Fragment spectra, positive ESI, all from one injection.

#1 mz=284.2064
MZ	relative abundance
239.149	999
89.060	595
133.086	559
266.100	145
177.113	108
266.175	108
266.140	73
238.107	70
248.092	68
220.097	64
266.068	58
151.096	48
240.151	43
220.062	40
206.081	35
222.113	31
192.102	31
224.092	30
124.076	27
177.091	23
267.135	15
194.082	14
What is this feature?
No confident match or formula. Observed at 145 s.

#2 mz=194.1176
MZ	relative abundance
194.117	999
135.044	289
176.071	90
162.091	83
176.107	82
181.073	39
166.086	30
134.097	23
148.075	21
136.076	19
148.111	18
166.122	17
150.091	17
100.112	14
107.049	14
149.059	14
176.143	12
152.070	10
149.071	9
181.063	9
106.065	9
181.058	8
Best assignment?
Fragments with one fitting formula: 136.076 C8H10NO+, 134.097 C9H12N+. Observed at 152 s.

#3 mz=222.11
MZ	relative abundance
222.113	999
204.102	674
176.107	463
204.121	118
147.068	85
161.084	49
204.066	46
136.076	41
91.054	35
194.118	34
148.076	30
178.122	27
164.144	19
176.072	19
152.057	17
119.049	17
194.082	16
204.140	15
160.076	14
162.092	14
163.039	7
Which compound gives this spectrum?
Not annotated. Observed at 142 s.

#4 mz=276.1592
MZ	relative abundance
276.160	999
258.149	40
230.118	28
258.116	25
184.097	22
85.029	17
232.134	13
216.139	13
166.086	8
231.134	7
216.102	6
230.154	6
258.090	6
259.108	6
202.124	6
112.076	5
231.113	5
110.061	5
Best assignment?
Fragments with one fitting formula: 112.076 C6H10NO+, 110.061 C6H8NO+, 85.029 C4H5O2+. Observed at 150 s.

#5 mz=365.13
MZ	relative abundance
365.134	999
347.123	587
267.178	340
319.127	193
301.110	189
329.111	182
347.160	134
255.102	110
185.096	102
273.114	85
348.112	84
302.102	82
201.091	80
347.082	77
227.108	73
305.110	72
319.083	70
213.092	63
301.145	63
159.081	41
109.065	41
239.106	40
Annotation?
Probably not a sample metabolite as such: calcium adduct ion, CaC12H27N3O5S+. (p = 0.52). Observed at 144 s.

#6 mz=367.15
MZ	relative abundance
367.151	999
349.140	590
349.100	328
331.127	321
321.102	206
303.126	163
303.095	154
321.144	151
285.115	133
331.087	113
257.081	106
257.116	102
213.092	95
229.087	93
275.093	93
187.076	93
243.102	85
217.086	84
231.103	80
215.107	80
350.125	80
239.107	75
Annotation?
No annotation. Observed at 151 s.

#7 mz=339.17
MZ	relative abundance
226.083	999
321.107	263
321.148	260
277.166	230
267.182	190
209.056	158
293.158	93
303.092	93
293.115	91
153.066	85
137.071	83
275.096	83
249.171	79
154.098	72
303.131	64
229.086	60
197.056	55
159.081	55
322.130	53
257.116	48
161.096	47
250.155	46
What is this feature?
Fragments with one fitting formula: 154.098 C7H12N3O+, 153.066 C7H9N2O2+, 137.071 C7H9N2O+. Observed at 147 s.

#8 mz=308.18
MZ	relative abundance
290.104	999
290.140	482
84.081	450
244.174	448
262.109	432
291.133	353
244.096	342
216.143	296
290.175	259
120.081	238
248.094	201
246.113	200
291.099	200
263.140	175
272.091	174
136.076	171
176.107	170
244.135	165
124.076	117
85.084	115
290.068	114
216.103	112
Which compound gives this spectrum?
Fragments with one fitting formula: 136.076 C8H10NO+, 124.076 C7H10NO+, 120.081 C8H10N+, 84.081 C5H10N+. Observed at 151 s.

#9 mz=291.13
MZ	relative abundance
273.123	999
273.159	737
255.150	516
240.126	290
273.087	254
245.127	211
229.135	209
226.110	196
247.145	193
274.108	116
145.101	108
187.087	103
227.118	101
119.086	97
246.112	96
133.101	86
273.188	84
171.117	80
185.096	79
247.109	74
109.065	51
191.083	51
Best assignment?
Fragments with one fitting formula: 119.086 C9H11+, 109.065 C7H9O+. Observed at 144 s.

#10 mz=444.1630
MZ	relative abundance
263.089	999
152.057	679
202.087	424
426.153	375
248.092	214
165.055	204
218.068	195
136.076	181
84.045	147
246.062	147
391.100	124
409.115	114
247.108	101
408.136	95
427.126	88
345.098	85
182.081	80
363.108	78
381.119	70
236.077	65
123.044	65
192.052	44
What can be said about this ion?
Fragments with one fitting formula: 136.076 C8H10NO+, 123.044 C7H7O2+, 84.045 C4H6NO+. Observed at 145 s.

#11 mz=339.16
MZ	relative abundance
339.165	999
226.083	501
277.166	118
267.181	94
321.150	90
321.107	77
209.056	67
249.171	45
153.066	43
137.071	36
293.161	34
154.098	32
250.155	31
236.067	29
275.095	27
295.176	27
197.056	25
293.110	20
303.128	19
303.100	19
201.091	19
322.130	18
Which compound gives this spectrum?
Fragments with one fitting formula: 154.098 C7H12N3O+, 153.066 C7H9N2O2+, 137.071 C7H9N2O+. Observed at 150 s.

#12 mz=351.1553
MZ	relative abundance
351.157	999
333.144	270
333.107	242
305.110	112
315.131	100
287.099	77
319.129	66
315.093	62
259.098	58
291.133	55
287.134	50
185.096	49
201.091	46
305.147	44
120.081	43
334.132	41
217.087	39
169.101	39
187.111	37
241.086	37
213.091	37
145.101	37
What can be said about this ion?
Fragments with one fitting formula: 169.101 C13H13+, 120.081 C8H10N+. Observed at 152 s.

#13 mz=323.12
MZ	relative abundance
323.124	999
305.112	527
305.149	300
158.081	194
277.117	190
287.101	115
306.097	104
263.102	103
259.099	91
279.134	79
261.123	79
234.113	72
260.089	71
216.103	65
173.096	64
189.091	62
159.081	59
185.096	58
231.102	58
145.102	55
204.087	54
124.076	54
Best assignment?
Fragments with one fitting formula: 158.081 C7H12NO3+, 124.076 C7H10NO+. Observed at 149 s.

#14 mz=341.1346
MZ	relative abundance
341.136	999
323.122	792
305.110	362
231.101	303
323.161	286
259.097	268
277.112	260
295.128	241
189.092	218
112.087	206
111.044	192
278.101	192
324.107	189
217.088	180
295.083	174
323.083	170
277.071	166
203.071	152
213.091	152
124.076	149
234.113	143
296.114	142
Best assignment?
Fragments with one fitting formula: 124.076 C7H10NO+, 112.087 C5H10N3+, 111.044 C6H7O2+. Observed at 143 s.

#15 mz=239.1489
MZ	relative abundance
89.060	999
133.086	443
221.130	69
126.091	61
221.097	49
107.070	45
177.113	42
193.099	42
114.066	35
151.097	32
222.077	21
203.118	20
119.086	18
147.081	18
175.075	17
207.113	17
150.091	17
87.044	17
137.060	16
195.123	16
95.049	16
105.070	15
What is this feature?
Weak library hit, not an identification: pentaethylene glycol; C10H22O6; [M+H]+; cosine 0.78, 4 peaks. Fragments with one fitting formula: 126.091 C7H12NO+, 89.060 C4H9O2+. Observed at 143 s.

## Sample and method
Source given for the study: environmental samples
Acquired on: Q Exactive
Preparation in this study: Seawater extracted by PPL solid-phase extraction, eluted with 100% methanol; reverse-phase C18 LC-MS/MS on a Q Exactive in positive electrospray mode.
Sample: extract: PPL solid-phase extraction, methanol elution; method: C18 reverse phase, positive ESI, Q Exactive; material: seawater dissolved organic matter; latitude and longitude as deposited: 34.85 N, 121.46 W
Dataset: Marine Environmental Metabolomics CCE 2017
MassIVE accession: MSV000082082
